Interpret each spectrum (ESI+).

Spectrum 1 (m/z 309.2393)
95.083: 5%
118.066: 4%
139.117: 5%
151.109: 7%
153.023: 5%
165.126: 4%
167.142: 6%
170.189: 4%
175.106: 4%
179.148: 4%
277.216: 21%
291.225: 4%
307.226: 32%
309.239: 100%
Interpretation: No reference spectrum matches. Candidate ion formulas, none certain: C19H33O3+ 0.63. If C19H33O3+: fragments: 277.216 C18H29O2+, 167.142 C11H19O+, 165.126 C11H17O+. RT 7.0 min.

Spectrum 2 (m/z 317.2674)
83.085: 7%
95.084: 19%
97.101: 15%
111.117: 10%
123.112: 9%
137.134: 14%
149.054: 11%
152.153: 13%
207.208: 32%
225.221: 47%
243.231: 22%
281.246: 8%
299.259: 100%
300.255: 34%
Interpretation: Main product ions: 299.259 C18H35O3+, 243.231 C15H31O2+, 225.221 C15H29O+, 111.117 C8H15+, 97.101 C7H13+, 95.084 C7H11+. Probably MG 15:0, C18H36O4, as [M+H]+. RT 6.8 min.

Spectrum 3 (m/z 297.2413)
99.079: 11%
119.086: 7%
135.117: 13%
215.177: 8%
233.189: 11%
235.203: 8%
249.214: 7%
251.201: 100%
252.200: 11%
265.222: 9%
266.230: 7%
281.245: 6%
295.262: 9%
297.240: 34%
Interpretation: Assigned ions: 251.201 C16H27O2+, 135.117 C10H15+. Best ion formula, uncertain: C18H33O3+. RT 7.0 min.

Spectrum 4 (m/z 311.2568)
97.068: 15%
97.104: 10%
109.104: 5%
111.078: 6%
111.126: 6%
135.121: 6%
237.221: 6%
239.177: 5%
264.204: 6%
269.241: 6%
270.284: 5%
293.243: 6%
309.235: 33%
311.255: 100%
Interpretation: Best ion formula, uncertain: C19H35O3+. RT 6.8 min.

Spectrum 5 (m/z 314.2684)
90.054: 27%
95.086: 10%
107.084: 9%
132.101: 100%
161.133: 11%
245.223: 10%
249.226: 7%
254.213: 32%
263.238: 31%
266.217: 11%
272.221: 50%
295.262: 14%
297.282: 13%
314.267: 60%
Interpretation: Main product ions: 272.221 C15H30NO3+, 161.133 C12H17+, 132.101 C6H14NO2+, 90.054 C3H8NO2+. Likely formula C18H35NO3 ([M+H]+, ion C18H36NO3+). RT 7.0 min.

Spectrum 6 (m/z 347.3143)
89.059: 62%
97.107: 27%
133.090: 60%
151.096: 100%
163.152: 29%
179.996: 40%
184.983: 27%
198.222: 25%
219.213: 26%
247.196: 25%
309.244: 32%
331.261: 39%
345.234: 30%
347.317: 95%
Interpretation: Best ion formula, uncertain: C20H43O4+. A better scan would help confirm this. Some main peaks are unassigned, so the spectrum may be mixed. RT 6.9 min.

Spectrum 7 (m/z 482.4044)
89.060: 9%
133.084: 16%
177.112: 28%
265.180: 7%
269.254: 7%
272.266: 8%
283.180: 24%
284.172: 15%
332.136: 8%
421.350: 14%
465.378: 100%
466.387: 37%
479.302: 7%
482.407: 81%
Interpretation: Likely formula C25H52O7 ([M+NH4]+, ion C25H56NO7+). A better scan would help confirm this. RT 7.1 min.
Structure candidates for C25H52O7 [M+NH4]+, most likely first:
CCCCCCCCCCCCCOCCOCCOCCOCCOCCOCCO 27%
CC(C)CCCCCCCCCCOCCOCCOCCOCCOCCOCCO 12%
none of these 61%

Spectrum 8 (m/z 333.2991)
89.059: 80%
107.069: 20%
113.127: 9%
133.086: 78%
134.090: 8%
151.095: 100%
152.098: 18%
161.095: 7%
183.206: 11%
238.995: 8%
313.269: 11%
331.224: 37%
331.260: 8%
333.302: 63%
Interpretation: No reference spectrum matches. Candidate ion formulas, none certain: C19H41O4+ 0.67. If right, neutral C19H40O4, [M+H]+. If C19H41O4+: peaks explained: 151.095 C6H15O4+, 107.069 C4H11O3+. RT 7.1 min.

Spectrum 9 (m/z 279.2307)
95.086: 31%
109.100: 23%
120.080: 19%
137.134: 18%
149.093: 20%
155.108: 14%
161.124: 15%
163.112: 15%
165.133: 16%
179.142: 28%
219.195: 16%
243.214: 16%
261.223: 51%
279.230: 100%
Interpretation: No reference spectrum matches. No formula scored well. By mass alone: 163.112 C11H15O+, 95.086 C7H11+. RT 7.1 min.

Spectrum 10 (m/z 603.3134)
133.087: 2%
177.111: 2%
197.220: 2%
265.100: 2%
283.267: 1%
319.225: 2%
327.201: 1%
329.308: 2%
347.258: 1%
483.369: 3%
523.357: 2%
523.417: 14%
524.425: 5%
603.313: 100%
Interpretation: Best ion formula, uncertain: C29H43N6O8+. This spectrum alone may not be enough to confirm it. RT 7.1 min.

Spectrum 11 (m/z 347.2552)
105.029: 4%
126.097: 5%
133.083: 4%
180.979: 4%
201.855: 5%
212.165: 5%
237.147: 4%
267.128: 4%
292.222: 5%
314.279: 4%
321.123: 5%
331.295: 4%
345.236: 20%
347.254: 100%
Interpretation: Composition C20H36NaO3+; not identified further. This ion alone may not settle the call. RT 7.1 min.

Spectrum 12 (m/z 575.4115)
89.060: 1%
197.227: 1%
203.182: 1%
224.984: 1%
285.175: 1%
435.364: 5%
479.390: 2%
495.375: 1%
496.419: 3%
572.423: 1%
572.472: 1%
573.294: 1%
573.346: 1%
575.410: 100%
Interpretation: Composition C29H60NaO9+; not identified further. This ion alone may not settle the call. RT 7.0 min.

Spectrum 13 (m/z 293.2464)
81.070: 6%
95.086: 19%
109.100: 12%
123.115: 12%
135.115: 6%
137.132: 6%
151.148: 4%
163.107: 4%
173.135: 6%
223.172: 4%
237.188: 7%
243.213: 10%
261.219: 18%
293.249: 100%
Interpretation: Peaks explained: 261.219 C18H29O+, 109.100 C8H13+, 95.086 C7H11+, 81.070 C6H9+. Likely formula C19H32O2 ([M+H]+, ion C19H33O2+). RT 6.9 min.

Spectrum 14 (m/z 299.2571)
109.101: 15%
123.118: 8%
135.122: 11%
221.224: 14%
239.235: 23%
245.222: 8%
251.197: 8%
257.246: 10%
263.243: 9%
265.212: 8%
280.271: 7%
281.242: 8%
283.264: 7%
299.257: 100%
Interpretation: Fragment formulas: 257.246 C16H33O2+, 239.235 C16H31O+, 109.101 C8H13+. Composition C18H35O3+; not identified further. RT 6.9 min.

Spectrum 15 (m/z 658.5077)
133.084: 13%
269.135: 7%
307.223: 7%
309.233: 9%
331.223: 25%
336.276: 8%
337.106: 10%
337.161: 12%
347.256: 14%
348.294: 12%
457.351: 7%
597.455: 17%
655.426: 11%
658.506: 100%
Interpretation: Best ion formula, uncertain: C33H72NO11+. A better scan would help confirm this. RT 7.0 min.

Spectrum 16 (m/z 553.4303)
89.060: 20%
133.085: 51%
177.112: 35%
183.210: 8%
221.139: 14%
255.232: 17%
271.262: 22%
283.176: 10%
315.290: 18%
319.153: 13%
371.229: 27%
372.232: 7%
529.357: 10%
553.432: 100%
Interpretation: Fragment formulas: 371.229 C16H35O9+, 315.290 C19H39O3+, 271.262 C17H35O2+, 177.112 C8H17O4+, 133.085 C6H13O3+, 89.060 C4H9O2+. Likely formula C29H60O9 ([M+H]+, ion C29H61O9+). Likely class: Organooxygen compounds. RT 7.0 min.
Structure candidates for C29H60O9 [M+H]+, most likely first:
CCCCCCCCCCCCCOCCOCCOCCOCCOCCOCCOCCOCCO 23%
none of these 77%

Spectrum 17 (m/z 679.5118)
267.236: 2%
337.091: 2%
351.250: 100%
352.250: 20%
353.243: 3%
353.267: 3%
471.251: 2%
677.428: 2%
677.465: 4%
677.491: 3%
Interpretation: Best ion formula, uncertain: C38H72NaO8+. This ion alone may not settle the call. RT 6.8 min.

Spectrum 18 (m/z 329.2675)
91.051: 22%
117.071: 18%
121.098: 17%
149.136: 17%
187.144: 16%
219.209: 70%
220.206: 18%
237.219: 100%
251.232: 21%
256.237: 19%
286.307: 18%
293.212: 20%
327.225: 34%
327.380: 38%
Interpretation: Main product ions: 237.219 C16H29O+, 219.209 C16H27+. Best ion formula, uncertain: C19H37O4+. RT 6.9 min.

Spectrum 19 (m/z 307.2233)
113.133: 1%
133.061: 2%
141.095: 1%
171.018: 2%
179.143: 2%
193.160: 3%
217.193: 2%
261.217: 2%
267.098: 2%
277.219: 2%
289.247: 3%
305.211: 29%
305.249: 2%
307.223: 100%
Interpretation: Composition C17H32NaO3+; not identified further. This ion alone may not settle the call. RT 6.9 min.

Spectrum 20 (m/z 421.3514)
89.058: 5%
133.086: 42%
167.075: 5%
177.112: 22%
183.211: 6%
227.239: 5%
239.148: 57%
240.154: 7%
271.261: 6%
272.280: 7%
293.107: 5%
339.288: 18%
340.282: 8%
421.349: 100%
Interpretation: Fragment formulas: 339.288 C21H39O3+, 271.261 C17H35O2+, 239.148 C10H23O6+, 183.211 C13H27+. Likely formula C23H48O6 ([M+H]+, ion C23H49O6+). RT 7.1 min.
Structure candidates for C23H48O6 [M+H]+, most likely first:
2-[2-[2-[2-(2-tridecoxyethoxy)ethoxy]ethoxy]ethoxy]ethanol, CCCCCCCCCCCCCOCCOCCOCCOCCOCCO 10%
CCCCCCCOCCOCCOCCOCCOCCOCCCCCC 3%
none of these 87%

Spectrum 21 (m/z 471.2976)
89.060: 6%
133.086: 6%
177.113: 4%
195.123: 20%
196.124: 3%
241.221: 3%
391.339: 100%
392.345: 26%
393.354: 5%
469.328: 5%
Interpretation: Main product ions: 391.339 C22H47O5+, 195.123 C8H19O5+, 133.086 C6H13O3+. [M+H]+ of C22H46O8S; a weak lead is CCCCCCCCCCCCCCOCCOCCOCCOCCOS(=O)(=O)O or something close to it. RT 7.0 min.
Structure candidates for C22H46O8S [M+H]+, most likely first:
CCCCCCCCCCCCCCOCCOCCOCCOCCOS(=O)(=O)O 69%
none of these 31%

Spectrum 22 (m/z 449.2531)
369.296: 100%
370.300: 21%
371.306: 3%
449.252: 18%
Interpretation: [M+Na]+ of C20H42O7S; probably 2-[2-(2-tetradecoxyethoxy)ethoxy]ethyl hydrogen sulfate, CCCCCCCCCCCCCCOCCOCCOCCOS(=O)(=O)O or a near isomer. RT 6.9 min.
Structure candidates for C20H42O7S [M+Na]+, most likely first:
2-[2-(2-tetradecoxyethoxy)ethoxy]ethyl hydrogen sulfate, CCCCCCCCCCCCCCOCCOCCOCCOS(=O)(=O)O 79%
none of these 21%

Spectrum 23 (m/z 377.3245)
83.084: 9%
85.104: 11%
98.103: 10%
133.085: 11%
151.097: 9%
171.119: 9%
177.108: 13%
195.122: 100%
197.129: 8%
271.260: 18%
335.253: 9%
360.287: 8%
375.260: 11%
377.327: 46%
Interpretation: Peaks explained: 271.260 C17H35O2+, 195.122 C8H19O5+, 151.097 C6H15O4+. Likely formula C21H44O5 ([M+H]+, ion C21H45O5+). Likely class: Organooxygen compounds. RT 7.1 min.
Structure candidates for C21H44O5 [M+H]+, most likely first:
2-[2-[2-(2-tridecoxyethoxy)ethoxy]ethoxy]ethanol, CCCCCCCCCCCCCOCCOCCOCCOCCO 30%
2-[2-[2-(2-tridecan-5-yloxyethoxy)ethoxy]ethoxy]ethanol, CCCCCCCCC(CCCC)OCCOCCOCCOCCO 9%
2-[2-[2-(2-tridecan-7-yloxyethoxy)ethoxy]ethoxy]ethanol, CCCCCCC(CCCCCC)OCCOCCOCCOCCO 7%
2-[2-[2-(2-tridecan-6-yloxyethoxy)ethoxy]ethoxy]ethanol, CCCCCCCC(CCCCC)OCCOCCOCCOCCO 6%
none of these 48%

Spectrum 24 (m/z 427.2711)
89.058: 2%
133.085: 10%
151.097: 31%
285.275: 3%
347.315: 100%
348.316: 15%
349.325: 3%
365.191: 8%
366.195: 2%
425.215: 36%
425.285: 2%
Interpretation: Fragment formulas: 347.315 C20H43O4+, 151.097 C6H15O4+. [M+H]+ of C20H42O7S; a weak lead is 2-[2-(2-tetradecoxyethoxy)ethoxy]ethyl hydrogen sulfate, CCCCCCCCCCCCCCOCCOCCOCCOS(=O)(=O)O or something close to it. RT 6.9 min.
Structure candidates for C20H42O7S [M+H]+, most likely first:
2-[2-(2-tetradecoxyethoxy)ethoxy]ethyl hydrogen sulfate, CCCCCCCCCCCCCCOCCOCCOCCOS(=O)(=O)O 62%
none of these 38%

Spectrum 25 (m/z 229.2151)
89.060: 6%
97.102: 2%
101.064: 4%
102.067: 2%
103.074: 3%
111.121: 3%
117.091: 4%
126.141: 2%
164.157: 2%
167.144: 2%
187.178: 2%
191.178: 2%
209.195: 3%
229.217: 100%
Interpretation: Fragments: 117.091 C6H13O2+, 103.074 C5H11O2+, 97.102 C7H13+. Composition C14H29O2+; not identified further. RT 7.0 min.

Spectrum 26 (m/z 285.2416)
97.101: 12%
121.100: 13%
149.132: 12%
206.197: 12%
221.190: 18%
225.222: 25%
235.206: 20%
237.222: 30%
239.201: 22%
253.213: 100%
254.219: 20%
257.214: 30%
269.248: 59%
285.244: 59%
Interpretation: Assigned ions: 239.201 C15H27O2+, 237.222 C16H29O+, 235.206 C16H27O+, 225.222 C15H29O+, 221.190 C15H25O+, 121.100 C9H13+. Best ion formula, uncertain: C17H33O3+. RT 6.9 min.

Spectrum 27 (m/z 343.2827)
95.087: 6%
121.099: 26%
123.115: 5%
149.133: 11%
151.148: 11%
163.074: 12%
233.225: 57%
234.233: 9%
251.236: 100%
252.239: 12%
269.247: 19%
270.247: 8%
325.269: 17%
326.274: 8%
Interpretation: Fragments: 269.247 C17H33O2+, 251.236 C17H31O+, 233.225 C17H29+, 151.148 C11H19+, 149.133 C11H17+, 123.115 C9H15+. Likely formula C20H38O4 ([M+H]+, ion C20H39O4+). RT 7.2 min.

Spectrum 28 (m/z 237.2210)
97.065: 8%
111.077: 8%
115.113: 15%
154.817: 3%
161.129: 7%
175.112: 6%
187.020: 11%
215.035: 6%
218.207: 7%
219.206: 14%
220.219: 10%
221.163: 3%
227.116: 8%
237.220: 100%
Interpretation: Peaks explained: 115.113 C7H15O+, 97.065 C6H9O+. Best ion formula, uncertain: C16H29O+. May be an in-source fragment. RT 6.8 min.

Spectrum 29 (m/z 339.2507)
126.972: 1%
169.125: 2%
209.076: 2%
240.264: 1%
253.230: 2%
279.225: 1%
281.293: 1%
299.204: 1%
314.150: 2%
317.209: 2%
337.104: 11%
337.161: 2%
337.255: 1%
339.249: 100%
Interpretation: Best ion formula, uncertain: C20H35O4+. A better scan would help confirm this. RT 6.9 min.

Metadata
Organism: Homo sapiens
MS platform: maXis
Preparation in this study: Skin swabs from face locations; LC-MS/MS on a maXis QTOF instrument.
Time: end of washout, week 4
Treatment: no cleanser (washout, water only)
Material: facial skin swab
Dataset: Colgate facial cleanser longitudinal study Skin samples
Tags: Facial cleanser, skin, temporal
